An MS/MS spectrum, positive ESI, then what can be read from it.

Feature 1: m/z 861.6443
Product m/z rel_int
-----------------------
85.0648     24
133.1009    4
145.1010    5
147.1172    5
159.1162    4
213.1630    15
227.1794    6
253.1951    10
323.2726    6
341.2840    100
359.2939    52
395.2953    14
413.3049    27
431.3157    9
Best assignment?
Low-mass fragments fit 145.1010 C11H13+, 85.0648 C5H9O+. RT 5.1 min.

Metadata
Source given for the study: environmental samples
Instrument: Q Exactive
Method: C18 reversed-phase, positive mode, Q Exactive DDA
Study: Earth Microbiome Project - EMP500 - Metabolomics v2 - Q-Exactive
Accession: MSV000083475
